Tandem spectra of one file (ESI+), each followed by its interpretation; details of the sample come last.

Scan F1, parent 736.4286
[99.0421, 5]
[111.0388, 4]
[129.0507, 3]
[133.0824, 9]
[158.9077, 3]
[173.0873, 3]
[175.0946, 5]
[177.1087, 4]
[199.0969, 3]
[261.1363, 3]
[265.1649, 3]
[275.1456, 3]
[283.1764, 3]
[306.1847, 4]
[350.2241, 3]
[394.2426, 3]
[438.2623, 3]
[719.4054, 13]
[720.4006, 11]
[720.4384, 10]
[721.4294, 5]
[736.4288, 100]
Mass differences fit NH3 to 719.4054. Retention time: 3.1 min.

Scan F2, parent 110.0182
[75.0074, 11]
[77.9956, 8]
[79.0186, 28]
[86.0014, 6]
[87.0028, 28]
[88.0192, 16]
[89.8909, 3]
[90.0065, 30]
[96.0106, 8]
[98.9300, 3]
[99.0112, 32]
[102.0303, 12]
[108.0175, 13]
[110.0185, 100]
No annotation. Retention time: 1.1 min.

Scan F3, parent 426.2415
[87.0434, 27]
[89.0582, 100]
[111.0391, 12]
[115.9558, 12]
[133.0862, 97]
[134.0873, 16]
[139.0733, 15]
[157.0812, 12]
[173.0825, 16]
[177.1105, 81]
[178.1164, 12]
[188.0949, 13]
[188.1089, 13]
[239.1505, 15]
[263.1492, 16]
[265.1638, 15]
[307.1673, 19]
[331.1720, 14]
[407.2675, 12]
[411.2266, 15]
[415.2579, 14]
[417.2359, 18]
By mass alone: 89.0582 C4H9O2+, 87.0434 C4H7O2+. Commonly read as 89.0582 (polyethylene glycol unit), though other structures fit. Retention time: 3.2 min.

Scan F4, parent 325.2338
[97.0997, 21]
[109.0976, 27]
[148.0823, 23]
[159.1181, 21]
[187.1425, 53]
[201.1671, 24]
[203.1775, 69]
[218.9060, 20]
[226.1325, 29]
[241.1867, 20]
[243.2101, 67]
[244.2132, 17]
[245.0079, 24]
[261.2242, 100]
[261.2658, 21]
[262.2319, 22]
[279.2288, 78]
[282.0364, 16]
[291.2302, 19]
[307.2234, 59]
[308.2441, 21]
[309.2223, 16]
Mass differences fit H2O to 307.2234, CH2O2 to 279.2288. By mass alone: 97.0997 C7H13+. Retention time: 5.4 min.

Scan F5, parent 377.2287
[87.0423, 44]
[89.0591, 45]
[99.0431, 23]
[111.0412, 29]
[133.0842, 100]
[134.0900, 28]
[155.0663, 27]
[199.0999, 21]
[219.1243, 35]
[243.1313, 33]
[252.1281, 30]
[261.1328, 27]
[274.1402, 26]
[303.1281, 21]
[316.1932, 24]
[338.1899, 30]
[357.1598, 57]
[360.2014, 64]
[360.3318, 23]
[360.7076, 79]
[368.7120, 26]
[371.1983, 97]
Mass differences fit NH3 to 360.2014. By mass alone: 89.0591 C4H9O2+, 87.0423 C4H7O2+. Commonly read as 89.0591 (polyethylene glycol unit), though other structures fit. Retention time: 3.1 min.

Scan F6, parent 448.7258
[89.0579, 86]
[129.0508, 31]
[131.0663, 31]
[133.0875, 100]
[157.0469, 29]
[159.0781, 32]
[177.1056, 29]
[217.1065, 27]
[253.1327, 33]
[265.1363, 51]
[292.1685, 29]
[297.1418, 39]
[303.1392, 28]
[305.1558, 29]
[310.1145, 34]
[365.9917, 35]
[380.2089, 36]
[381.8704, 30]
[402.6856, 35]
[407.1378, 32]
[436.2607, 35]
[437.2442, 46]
Mass differences fit C2H6O to 402.6856. By mass alone: 89.0579 C4H9O2+. Commonly read as 89.0579 (polyethylene glycol unit), though other structures fit. Retention time: 3.2 min.

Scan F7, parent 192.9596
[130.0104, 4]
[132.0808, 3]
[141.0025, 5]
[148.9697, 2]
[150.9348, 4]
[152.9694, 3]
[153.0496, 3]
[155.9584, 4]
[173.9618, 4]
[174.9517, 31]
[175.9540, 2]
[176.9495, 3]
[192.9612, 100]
Ranked ion formulas (unconfirmed): C4H6BrN2O2+ (27% of fragment height). Retention time: 4.0 min.

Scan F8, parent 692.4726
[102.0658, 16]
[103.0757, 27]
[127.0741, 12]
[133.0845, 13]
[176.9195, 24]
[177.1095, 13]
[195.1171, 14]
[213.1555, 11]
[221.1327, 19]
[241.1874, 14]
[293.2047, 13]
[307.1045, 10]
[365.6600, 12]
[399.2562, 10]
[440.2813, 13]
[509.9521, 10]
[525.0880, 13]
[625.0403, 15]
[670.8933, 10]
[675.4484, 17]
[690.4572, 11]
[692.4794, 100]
Mass differences fit NH3 to 675.4484. Retention time: 4.0 min.

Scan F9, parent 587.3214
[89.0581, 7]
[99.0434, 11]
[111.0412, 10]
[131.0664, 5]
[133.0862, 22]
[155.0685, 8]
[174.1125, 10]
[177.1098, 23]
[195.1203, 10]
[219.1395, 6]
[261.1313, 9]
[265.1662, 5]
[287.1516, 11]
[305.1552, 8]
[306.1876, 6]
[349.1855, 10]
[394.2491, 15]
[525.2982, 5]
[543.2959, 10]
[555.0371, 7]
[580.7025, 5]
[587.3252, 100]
By mass alone: 89.0581 C4H9O2+. Commonly read as 89.0581 (polyethylene glycol unit), though other structures fit. Retention time: 2.8 min.

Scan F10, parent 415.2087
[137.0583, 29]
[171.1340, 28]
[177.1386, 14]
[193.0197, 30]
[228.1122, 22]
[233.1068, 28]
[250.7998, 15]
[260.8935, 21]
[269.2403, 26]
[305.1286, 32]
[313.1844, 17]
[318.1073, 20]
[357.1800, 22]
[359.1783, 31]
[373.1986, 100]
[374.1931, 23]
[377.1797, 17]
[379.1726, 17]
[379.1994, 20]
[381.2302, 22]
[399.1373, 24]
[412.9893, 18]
Composition C24H31O6+; not identified further. Possibly formed in the source. Much of the strong signal is not assigned to this ion. Retention time: 4.2 min.

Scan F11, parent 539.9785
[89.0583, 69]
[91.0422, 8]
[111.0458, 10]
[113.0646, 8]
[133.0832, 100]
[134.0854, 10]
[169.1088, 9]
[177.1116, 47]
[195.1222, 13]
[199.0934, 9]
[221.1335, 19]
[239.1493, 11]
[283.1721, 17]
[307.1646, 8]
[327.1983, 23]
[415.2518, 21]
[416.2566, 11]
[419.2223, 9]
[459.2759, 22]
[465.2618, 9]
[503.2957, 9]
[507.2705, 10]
By mass alone: 111.0458 C6H7O2+, 89.0583 C4H9O2+. Commonly read as 89.0583 (polyethylene glycol unit), though other structures fit. Retention time: 3.6 min.

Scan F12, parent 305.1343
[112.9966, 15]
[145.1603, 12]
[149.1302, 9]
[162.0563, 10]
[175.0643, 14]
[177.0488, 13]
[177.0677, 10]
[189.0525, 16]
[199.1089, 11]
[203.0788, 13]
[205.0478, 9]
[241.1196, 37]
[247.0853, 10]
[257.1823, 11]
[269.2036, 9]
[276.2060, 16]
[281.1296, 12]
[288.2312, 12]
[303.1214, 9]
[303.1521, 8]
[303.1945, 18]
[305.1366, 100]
Mass differences fit CH2O2 + H2O to 241.1196. By mass alone: 145.1603 C9H21O+. Retention time: 4.2 min.

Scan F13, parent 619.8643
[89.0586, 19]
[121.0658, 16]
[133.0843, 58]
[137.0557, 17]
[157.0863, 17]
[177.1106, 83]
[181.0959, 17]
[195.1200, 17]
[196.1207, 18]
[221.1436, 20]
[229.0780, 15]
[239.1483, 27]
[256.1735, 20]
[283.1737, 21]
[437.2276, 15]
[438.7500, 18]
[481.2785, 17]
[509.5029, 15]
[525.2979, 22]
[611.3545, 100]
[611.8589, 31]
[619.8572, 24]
By mass alone: 89.0586 C4H9O2+. Commonly read as 89.0586 (polyethylene glycol unit), though other structures fit. Retention time: 3.4 min.

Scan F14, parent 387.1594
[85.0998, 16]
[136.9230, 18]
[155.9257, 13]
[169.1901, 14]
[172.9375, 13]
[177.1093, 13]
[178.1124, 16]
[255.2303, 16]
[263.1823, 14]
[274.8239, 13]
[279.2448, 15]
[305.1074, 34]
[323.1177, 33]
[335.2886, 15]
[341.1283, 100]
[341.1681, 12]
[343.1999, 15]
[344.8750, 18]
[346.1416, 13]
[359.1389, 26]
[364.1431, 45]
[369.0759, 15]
By mass alone: 85.0998 C6H13+. Retention time: 5.4 min.

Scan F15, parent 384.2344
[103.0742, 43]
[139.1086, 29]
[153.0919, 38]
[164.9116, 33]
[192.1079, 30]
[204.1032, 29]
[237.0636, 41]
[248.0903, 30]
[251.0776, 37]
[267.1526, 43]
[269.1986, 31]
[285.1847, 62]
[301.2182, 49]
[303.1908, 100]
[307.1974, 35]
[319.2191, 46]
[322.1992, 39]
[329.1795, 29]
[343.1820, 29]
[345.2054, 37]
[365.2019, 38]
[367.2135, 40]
Unknown. Retention time: 4.2 min.

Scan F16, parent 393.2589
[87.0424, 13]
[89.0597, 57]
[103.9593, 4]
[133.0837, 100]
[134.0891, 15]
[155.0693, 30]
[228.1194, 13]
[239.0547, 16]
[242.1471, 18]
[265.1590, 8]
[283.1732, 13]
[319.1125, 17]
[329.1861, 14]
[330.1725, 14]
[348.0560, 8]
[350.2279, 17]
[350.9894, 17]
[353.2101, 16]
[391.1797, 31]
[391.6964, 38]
By mass alone: 89.0597 C4H9O2+, 87.0424 C4H7O2+. Commonly read as 89.0597 (polyethylene glycol unit), though other structures fit. Retention time: 3.2 min.

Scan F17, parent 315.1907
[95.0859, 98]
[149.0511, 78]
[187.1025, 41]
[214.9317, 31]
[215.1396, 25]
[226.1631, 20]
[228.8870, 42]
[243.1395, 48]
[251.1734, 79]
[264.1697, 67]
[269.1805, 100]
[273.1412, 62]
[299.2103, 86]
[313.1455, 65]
Mass differences fit C3H6 to 273.1412, CH2O2 + H2O to 251.1734. By mass alone: 95.0859 C7H11+. Retention time: 3.7 min.

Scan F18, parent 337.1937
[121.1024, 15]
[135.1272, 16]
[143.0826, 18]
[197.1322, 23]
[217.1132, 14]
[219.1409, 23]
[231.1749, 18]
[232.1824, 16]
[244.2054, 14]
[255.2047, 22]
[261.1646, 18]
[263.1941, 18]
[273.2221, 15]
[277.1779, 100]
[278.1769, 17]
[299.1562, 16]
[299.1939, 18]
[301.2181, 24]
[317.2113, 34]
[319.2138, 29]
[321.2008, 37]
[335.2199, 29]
Mass differences fit HCl to 301.2181, C2H2O3 to 263.1941. By mass alone: 121.1024 C9H13+. Retention time: 4.3 min.

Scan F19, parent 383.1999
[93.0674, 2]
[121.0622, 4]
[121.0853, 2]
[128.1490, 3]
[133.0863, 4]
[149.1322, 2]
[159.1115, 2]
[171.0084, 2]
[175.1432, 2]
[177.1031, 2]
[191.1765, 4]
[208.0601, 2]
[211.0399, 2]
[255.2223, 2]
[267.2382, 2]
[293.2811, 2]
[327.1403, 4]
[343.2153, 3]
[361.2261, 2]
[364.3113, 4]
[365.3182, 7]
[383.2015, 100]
Composition C18H32NaO7+; not identified further. Another ion of the same compound would help confirm this. Retention time: 6.4 min.

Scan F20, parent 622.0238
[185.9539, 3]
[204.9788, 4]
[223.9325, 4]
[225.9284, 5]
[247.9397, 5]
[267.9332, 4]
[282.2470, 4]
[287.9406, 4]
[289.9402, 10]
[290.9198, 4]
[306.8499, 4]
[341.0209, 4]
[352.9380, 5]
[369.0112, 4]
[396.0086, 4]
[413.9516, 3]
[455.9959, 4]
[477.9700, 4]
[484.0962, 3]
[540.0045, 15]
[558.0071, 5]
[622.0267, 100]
Mass differences fit CH2O2 + H2O to 558.0071. Retention time: 1.4 min.

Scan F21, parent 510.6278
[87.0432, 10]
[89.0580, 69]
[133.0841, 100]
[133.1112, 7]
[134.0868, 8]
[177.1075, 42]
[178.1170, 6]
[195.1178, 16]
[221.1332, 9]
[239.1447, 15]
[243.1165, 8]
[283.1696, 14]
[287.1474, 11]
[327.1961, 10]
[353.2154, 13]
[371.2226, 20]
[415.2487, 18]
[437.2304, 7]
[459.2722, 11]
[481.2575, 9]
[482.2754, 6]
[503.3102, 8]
By mass alone: 89.0580 C4H9O2+, 87.0432 C4H7O2+. Commonly read as 89.0580 (polyethylene glycol unit), though other structures fit. Retention time: 3.6 min.

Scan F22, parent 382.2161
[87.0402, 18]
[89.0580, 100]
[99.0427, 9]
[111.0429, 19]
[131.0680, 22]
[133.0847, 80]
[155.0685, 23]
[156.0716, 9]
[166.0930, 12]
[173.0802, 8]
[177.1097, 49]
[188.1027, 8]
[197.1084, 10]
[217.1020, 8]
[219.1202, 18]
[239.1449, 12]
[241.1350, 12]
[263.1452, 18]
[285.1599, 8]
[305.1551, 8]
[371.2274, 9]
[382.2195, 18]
By mass alone: 89.0580 C4H9O2+. Commonly read as 89.0580 (polyethylene glycol unit), though other structures fit. Retention time: 3.1 min.

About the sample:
Organism or sample type: Homo sapiens
Instrument: maXis
Preparation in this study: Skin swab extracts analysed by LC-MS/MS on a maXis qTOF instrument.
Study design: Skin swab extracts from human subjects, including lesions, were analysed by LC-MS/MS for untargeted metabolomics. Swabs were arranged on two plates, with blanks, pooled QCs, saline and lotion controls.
Material: skin swab extract
Title: skin swabs
